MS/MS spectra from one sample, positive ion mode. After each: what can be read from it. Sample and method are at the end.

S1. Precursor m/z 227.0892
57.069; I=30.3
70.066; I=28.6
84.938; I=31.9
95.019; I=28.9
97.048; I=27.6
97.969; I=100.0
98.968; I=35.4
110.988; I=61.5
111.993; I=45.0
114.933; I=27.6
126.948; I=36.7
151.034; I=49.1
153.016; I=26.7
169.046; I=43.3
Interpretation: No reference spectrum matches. Formula: undetermined. Small ions: 57.069 C4H9+.

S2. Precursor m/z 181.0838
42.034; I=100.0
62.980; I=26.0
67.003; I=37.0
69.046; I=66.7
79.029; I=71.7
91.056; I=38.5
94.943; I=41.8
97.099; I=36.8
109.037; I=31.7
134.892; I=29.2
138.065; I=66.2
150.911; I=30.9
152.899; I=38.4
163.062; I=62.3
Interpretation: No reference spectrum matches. Formula: undetermined. Small ions: 42.034 C2H4N+.

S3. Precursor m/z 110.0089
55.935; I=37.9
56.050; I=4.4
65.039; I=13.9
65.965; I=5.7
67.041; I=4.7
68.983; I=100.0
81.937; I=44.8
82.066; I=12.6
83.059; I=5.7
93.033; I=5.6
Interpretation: Likely inorganic or metal-containing ion.

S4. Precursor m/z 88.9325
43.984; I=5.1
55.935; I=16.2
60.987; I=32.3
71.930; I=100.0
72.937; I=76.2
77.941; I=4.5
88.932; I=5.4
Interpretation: Likely inorganic or metal-containing ion.

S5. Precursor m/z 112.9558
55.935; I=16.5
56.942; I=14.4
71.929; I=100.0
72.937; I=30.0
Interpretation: Likely inorganic or metal-containing ion.

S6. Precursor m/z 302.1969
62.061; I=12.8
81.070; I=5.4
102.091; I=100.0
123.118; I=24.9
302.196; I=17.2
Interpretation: [M+H]+ of C15H27NO5; best candidate, uncertain: CC1(C)CC(OC(=O)CCC(=O)O)CC(C)(C)N1CCO.
Peak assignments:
  62.061 C2H8NO+
  81.070 C6H9+
  102.091 C5H12NO+
  123.118 C9H15+
  302.196 C15H28NO5+ (precursor)
Possible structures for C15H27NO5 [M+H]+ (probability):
  CC1(C)CC(OC(=O)CCC(=O)O)CC(C)(C)N1CCO 0.65
  CC1(C)CC(O)CC(C)(C)N1CCOC(=O)CCC(=O)O 0.05
  CCON1C(C)(C)CC(OC(=O)CCC(=O)O)CC1(C)C 0.04
  CC(O)N1C(C)(C)CC(OC(=O)CCC(=O)O)CC1(C)C 0.03
  none of these 0.23

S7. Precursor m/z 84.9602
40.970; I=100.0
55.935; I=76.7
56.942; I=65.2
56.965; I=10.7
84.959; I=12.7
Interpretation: Likely inorganic or metal-containing ion.

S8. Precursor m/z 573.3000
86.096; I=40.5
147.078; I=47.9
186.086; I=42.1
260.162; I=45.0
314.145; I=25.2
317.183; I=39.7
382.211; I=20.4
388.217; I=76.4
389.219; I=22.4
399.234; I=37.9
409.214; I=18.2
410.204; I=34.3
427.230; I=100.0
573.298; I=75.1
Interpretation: Tentatively CCC(C)C(NC(=O)CNC(=O)C(N)CCC(N)=O)C(=O)NC(C)C(=O)NCC(=O)NC(CCC(N)=O)C(=O)O or a related isomer (C23H40N8O9, [M+H]+). Class: Polypeptides.
Peak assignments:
  86.096 C5H12N+
  260.162 C12H18N7+
  388.217 C14H28N8O5+•
  409.214 C13H29N8O7+
  410.204 C18H28N5O6+
  427.230 C18H31N6O6+
  573.298 C23H41N8O9+ (precursor)

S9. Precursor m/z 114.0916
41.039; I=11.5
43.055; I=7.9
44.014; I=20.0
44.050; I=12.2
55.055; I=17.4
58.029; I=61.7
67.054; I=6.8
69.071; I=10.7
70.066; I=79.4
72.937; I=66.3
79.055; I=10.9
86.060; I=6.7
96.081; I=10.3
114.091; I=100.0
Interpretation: Ion C6H12NO+, likely [M+H]+ of C6H11NO; structure open.
Peak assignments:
  41.039 C3H5+ (C3H7NO lost)
  44.014 CH2NO+ (C5H10 lost)
  55.055 C4H7+ (C2H5NO lost)
  58.029 C2H4NO+ (C4H8 lost)
  67.054 C5H7+ (CH5NO lost)
  70.066 C4H8N+ (C2H4O lost)
  79.055 C6H7+ (H2O + NH3 lost)
  86.060 C4H8NO+ (C2H4 lost)
  96.081 C6H10N+ (H2O lost)
  114.091 C6H12NO+ (precursor)

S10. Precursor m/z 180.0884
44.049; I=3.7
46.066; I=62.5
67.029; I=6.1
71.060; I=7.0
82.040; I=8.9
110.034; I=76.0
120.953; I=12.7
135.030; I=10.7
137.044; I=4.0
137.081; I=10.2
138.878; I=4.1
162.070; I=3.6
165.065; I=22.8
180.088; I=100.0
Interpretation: Ion C7H10N5O+, likely [M+H]+ of C7H9N5O; structure open. This spectrum alone may not be enough to confirm it.
Peak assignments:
  44.049 C2H6N+
  67.029 C3H3N2+
  71.060 C3H7N2+
  82.040 C3H4N3+ (C4H6N2O lost)
  110.034 C4H4N3O+ (C3H6N2 lost)
  135.030 C5H3N4O+ (C2H7N lost)
  137.081 C6H9N4+ (HNCO lost)
Possible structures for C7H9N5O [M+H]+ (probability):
  CN(C)c1nc2nc[nH]c2c(=O)[nH]1 0.43
  none of these 0.57

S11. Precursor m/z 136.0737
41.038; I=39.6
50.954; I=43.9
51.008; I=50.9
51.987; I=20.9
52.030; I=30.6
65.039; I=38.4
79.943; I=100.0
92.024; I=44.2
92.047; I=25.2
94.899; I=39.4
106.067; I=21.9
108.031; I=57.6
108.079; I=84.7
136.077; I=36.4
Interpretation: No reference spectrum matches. Formula: undetermined. Neutral losses: CO to 108.079. Small ions: 92.024 C4H2N3+, 41.038 C3H5+.

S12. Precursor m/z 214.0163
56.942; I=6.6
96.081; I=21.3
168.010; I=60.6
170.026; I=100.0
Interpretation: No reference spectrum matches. Formula: undetermined. Neutral losses: CO2 to 170.026, CH2O2 to 168.010.

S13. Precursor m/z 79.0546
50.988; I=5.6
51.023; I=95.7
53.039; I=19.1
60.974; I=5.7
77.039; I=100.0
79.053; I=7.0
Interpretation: Tentative composition C6H7+.
Peak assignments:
  51.023 C4H3+ (C2H4 lost)
  53.039 C4H5+ (C2H2 lost)

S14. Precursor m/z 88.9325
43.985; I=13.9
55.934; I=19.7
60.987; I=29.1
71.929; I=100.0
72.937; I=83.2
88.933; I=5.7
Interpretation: Likely inorganic or metal-containing ion.

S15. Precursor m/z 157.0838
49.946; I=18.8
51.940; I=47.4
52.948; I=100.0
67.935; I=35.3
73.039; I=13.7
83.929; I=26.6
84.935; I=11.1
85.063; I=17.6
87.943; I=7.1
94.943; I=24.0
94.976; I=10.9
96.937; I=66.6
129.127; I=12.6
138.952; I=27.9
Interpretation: Likely inorganic or metal-containing ion.

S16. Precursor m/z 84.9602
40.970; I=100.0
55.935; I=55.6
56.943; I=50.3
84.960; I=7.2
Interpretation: Likely inorganic or metal-containing ion.

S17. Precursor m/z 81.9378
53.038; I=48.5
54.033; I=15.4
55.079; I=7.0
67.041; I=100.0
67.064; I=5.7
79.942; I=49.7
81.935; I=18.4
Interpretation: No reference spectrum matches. Formula: undetermined.

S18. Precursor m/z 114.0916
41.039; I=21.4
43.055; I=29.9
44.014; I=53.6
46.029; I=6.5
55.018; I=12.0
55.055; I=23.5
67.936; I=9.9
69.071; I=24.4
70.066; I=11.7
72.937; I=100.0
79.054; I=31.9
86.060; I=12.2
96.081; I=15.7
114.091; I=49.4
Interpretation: C6H11NO, seen as [M+H]+; assigned to Caprolactam, OC1=NCCCCC1. Class: Lactams.
Peak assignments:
  41.039 C3H5+ (C3H7NO lost)
  43.055 C3H7+ (C3H5NO lost)
  44.014 CH2NO+ (C5H10 lost)
  46.029 CH4NO+ (C5H8 lost)
  55.018 C3H3O+ (C3H9N lost)
  55.055 C4H7+ (C2H5NO lost)
  69.071 C5H9+ (CH3NO lost)
  70.066 C4H8N+ (C2H4O lost)
  79.054 C6H7+ (H2O + NH3 lost)
  86.060 C4H8NO+ (C2H4 lost)
  96.081 C6H10N+ (H2O lost)
  114.091 C6H12NO+ (precursor)
Possible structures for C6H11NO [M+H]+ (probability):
  Caprolactam, OC1=NCCCCC1 0.94
  none of these 0.06

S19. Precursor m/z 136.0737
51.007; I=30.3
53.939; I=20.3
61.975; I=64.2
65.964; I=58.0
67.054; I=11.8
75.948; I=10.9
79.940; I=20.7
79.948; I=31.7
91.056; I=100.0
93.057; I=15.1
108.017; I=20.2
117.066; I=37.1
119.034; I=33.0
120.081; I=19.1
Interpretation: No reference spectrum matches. Formula: undetermined. Small ions: 67.054 C5H7+.

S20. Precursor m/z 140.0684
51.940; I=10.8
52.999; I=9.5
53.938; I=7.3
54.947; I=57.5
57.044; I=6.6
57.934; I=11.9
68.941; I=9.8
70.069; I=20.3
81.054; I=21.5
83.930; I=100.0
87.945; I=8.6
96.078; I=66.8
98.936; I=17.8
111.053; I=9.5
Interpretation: Tentative composition C5H11NNaO2+. This spectrum alone may not be enough to confirm it. Much of the strong signal is not assigned to this ion.

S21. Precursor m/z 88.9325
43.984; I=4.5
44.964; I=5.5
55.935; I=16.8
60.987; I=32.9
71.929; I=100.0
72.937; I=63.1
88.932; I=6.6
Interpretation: Likely inorganic or metal-containing ion.

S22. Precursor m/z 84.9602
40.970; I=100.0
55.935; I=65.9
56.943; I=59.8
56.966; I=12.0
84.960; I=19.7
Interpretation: Likely inorganic or metal-containing ion.

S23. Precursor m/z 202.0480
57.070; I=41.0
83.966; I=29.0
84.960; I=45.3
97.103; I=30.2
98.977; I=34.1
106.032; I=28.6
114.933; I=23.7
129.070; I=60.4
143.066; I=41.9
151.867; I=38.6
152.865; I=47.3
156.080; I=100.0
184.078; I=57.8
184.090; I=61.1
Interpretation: The ion is C9H9NNaO3+. Another ion of the same compound would help confirm this. Much of the strong signal is not assigned to this ion.

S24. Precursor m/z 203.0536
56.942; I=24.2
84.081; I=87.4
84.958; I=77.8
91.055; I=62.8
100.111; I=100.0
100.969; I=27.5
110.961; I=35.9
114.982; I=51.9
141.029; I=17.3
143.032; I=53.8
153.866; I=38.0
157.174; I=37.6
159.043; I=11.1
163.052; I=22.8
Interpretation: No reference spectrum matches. Formula: undetermined. Neutral losses: C2H4O2 to 143.032. Small ions: 141.029 C5H5N2O3+, 91.055 C7H7+. Often a marker: 91.055 (benzyl or tropylium); isomers are possible.

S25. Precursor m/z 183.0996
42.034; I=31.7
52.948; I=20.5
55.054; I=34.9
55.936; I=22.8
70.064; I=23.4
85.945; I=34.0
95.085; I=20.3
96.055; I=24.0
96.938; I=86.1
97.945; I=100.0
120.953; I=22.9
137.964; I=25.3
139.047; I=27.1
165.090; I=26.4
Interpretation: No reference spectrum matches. Formula: undetermined. Small ions: 95.085 C7H11+, 55.054 C4H7+.

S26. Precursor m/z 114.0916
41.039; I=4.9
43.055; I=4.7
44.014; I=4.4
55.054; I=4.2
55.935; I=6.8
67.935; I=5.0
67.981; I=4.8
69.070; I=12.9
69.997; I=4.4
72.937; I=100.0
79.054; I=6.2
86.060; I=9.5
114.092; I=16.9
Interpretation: Tentative composition C6H12NO+. This spectrum alone may not be enough to confirm it. Much of the strong signal is not assigned to this ion.

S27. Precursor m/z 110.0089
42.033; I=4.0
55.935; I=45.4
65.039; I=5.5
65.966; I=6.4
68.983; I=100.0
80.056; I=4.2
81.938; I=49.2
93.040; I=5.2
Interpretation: Likely inorganic or metal-containing ion.

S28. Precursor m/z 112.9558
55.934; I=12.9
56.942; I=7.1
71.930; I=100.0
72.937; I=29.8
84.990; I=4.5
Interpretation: Likely inorganic or metal-containing ion.

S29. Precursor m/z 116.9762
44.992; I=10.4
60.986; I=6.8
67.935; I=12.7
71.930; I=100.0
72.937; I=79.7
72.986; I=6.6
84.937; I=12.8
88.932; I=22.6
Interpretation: Likely inorganic or metal-containing ion.

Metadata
Organism: Homo sapiens
MS platform: 6545 Q-TOF LC/MS
Dose: 05 uL injection
Project: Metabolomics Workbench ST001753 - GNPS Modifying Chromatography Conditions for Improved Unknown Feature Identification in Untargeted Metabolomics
